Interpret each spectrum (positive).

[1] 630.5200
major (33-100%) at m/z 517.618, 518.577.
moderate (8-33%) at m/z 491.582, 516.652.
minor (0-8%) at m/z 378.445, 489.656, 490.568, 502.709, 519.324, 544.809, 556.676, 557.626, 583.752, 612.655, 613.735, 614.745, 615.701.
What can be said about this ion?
Likely inorganic or metal-containing ion. Estimated probability 0.80. Observed at 15.0 min.

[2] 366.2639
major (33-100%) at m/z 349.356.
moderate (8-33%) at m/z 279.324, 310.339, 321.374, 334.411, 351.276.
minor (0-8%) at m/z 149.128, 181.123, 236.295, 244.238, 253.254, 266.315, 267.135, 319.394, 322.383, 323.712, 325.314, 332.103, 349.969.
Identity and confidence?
Ion formula probably C21H36NO4+. A better scan would help confirm this. Some main peaks are unassigned, so the spectrum may be mixed. Observed at 14.6 min.

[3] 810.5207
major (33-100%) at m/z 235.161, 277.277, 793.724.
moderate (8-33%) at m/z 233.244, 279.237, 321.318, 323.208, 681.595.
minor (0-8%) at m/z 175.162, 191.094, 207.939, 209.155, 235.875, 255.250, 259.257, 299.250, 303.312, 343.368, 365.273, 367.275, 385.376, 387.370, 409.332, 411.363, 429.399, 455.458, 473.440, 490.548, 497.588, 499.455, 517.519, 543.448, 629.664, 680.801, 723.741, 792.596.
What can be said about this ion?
Composition C40H76NO15+; not identified further. A better scan would help confirm this. Some main peaks are unassigned, so the spectrum may be mixed. Observed at 14.9 min.

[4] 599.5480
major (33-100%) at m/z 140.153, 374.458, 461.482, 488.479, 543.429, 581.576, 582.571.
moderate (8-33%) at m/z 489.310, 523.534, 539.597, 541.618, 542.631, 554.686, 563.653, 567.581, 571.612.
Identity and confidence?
Ion formula probably C35H67N8+. A better scan would help confirm this. Observed at 15.0 min.

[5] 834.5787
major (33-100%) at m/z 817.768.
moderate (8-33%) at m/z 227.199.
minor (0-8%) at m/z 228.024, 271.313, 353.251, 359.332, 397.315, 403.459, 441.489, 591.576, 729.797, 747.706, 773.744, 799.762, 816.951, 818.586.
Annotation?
Ion formula probably C40H84NO16+. A better scan would help confirm this. Some main peaks are unassigned, so the spectrum may be mixed. Observed at 14.8 min.

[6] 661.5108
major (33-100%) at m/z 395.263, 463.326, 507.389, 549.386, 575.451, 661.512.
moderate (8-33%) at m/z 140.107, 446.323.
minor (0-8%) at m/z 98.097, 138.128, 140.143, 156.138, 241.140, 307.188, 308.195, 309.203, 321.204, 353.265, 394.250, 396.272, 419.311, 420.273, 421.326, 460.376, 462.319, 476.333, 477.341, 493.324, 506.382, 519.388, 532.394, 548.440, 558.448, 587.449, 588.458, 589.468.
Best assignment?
Likely inorganic or metal-containing ion. A better scan would help confirm this. Estimated probability 0.72. Observed at 14.9 min.

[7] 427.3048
major (33-100%) at m/z 121.065 [C8H9O+], 133.086, 165.091 [C10H13O2+], 233.190 [C16H25O+], 277.216 [C18H29O2+], 315.180 [C16H27O6+].
moderate (8-33%) at m/z 147.080 [C10H11O+], 177.112, 209.117 [C12H17O3+].
minor (0-8%) at m/z 93.070 [C7H9+], 109.101, 111.044, 119.049, 135.080, 139.075, 149.060, 149.096, 163.076, 163.112, 183.102, 191.106, 227.128 [C12H19O4+], 271.154 [C14H23O5+], 321.242.
Identity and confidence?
Tentatively CC(C)(C)CC(C)(C)c1ccc(OCCOCCOCCOCCOCCO)cc1 (C24H42O6, [M+H]+). Class: Benzene and substituted derivatives. Estimated probability 0.69. Observed at 15.1 min.
Candidates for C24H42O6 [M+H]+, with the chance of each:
- 0.69 CC(C)(C)CC(C)(C)c1ccc(OCCOCCOCCOCCOCCO)cc1
- 0.04 CCCCCC(C)(C)c1ccc(OCCOCCOCCOCCOCCO)cc1
- 0.27 none of these

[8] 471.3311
major (33-100%) at m/z 121.065 [C8H9O+], 133.086, 165.091 [C10H13O2+], 233.190 [C16H25O+], 277.216 [C18H29O2+].
moderate (8-33%) at m/z 147.080 [C10H11O+], 177.112, 209.117 [C12H17O3+], 359.206 [C18H31O7+].
minor (0-8%) at m/z 91.054, 93.070 [C7H9+], 104.107, 119.049, 131.070, 135.080, 149.096 [C10H13O+], 163.076, 163.112, 167.107, 184.073, 185.076, 186.077, 191.107, 221.138, 227.128, 231.174, 259.205, 271.154 [C14H23O5+], 315.180 [C16H27O6+], 321.242, 415.203.
What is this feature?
Tentatively CC(C)(C)CC(C)(C)c1ccc(OCCOCCOCCOCCOCCOCCO)cc1 (C26H46O7, [M+H]+). Class: Benzene and substituted derivatives. Estimated probability 0.67. Observed at 14.9 min.
Candidates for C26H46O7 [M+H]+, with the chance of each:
- 0.67 CC(C)(C)CC(C)(C)c1ccc(OCCOCCOCCOCCOCCOCCO)cc1
- 0.33 none of these

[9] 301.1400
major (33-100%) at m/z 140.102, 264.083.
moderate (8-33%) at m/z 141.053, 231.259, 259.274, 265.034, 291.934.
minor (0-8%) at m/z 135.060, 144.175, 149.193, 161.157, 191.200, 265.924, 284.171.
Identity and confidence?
Ion formula probably C16H22NaO4+. A better scan would help confirm this. Observed at 14.9 min.

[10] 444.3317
major (33-100%) at m/z 121.065 [C8H9O+], 133.086, 165.091 [C10H13O2+], 315.180 [C16H27O6+ (piece *c1ccc(OCCOCCOCCOCCOCCO)cc1)].
moderate (8-33%) at m/z 177.112, 209.117 [C12H17O3+], 233.189 [C16H25O+ (piece *CCOc1ccc(C(C)(C)CC(C)(C)C)cc1)], 277.216, 427.305 [C24H43O6+ loss of NH3].
minor (0-8%) at m/z 93.070, 147.080 [C10H11O+], 149.096, 163.112, 191.106, 227.127 [C12H19O4+], 271.154 [C14H23O5+], 321.242.
Annotation?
[M+NH4]+ of C24H42O6, probably CC(C)(C)CC(C)(C)c1ccc(OCCOCCOCCOCCOCCO)cc1. Class: Benzene and substituted derivatives. Estimated probability 0.71. Observed at 15.0 min.
Candidates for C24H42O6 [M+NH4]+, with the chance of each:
- 0.71 CC(C)(C)CC(C)(C)c1ccc(OCCOCCOCCOCCOCCO)cc1
- 0.04 CCCCCC(C)(C)c1ccc(OCCOCCOCCOCCOCCO)cc1
- 0.25 none of these

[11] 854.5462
major (33-100%) at m/z 103.039 [C4H7O3+].
moderate (8-33%) at m/z 147.065 [C6H11O4+], 233.190 [C16H25O+], 277.216 [C18H29O2+].
minor (0-8%) at m/z 117.091, 121.065 [C8H9O+], 131.070, 133.086 [C6H13O3+], 147.080 [C10H11O+], 149.096, 163.112, 165.091 [C10H13O2+], 177.112, 191.093, 191.105, 209.117, 235.117, 259.206, 275.236.
What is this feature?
[M+NH4]+ of C42H76O16; a weak lead is CCCCCCCCc1ccc(OCCOCCOCCOCCOCCOCCOCCOCCOCCOCCOCCOCCOCCOCC(=O)O)cc1 or something close to it. Estimated probability 0.51. Observed at 14.7 min.
Candidates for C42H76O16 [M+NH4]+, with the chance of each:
- 0.30 CCCCCCCCc1ccc(OCCOCCOCCOCCOCCOCCOCCOCCOCCOCCOCCOCCOCCOCC(=O)O)cc1
- 0.12 CC(C)(C)CC(C)(C)c1ccc(OCCOCCOCCOCCOCCOCCOCCOCCOCCOCCOCCOCCOCCOCC(=O)O)cc1 (in silico)
- 0.58 none of these

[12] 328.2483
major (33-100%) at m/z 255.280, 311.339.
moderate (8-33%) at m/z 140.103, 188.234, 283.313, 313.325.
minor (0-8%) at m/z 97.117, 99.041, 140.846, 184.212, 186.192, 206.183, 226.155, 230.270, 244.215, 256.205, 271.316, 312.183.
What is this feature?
Ion formula probably C18H34NO4+. A better scan would help confirm this. Some main peaks are unassigned, so the spectrum may be mixed. Observed at 14.7 min.

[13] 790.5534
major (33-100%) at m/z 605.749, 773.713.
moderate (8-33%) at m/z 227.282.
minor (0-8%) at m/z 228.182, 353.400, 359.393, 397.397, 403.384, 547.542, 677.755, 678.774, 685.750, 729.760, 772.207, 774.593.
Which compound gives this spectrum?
Ion formula probably C38H80NO15+. A better scan would help confirm this. Some main peaks are unassigned, so the spectrum may be mixed. Observed at 15.0 min.

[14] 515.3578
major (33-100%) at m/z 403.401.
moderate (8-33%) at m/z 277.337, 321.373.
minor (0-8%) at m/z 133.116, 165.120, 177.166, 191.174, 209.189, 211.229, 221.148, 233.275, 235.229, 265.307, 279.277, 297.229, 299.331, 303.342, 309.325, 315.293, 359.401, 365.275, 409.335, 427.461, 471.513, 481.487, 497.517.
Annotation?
Composition C28H51O8+; not identified further. A better scan would help confirm this. Some main peaks are unassigned, so the spectrum may be mixed. Observed at 14.6 min.

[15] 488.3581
major (33-100%) at m/z 121.065 [C8H9O+], 133.086, 165.091 [C10H13O2+], 233.190 [C16H25O+ (piece *CCOc1ccc(C(C)(C)CC(C)(C)C)cc1)], 277.216, 359.206 [C18H31O7+ (piece *c1ccc(OCCOCCOCCOCCOCCOCCO)cc1)].
moderate (8-33%) at m/z 147.080 [C10H11O+], 177.112, 209.117 [C12H17O3+], 271.154 [C14H23O5+], 315.180 [C16H27O6+], 321.242, 471.332 [C26H47O7+ loss of NH3].
minor (0-8%) at m/z 93.070, 131.070, 149.096, 163.112, 167.107, 191.107 [C12H15O2+], 211.132, 221.138, 227.128, 235.132, 253.144, 259.206.
Identity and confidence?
[M+NH4]+ of C26H46O7, probably CC(C)(C)CC(C)(C)c1ccc(OCCOCCOCCOCCOCCOCCO)cc1. Class: Benzene and substituted derivatives. Estimated probability 0.73. Observed at 14.8 min.
Candidates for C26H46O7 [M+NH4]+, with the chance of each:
- 0.73 CC(C)(C)CC(C)(C)c1ccc(OCCOCCOCCOCCOCCOCCO)cc1
- 0.27 none of these

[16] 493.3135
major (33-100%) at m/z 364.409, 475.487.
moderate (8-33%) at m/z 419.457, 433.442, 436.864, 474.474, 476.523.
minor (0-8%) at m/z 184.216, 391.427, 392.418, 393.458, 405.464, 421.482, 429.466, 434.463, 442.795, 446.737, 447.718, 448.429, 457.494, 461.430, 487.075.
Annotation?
Composition C26H46NaO7+; not identified further. Another ion of the same compound would help confirm this. Observed at 15.0 min.

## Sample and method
Sample origin: Homo sapiens
Mass spectrometer: LTQ Orbitrap Velos
Material: primary human airway epithelial cells
Time: 24 h
Method: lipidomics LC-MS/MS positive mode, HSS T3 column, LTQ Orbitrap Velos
Treatment: mock infection
Study: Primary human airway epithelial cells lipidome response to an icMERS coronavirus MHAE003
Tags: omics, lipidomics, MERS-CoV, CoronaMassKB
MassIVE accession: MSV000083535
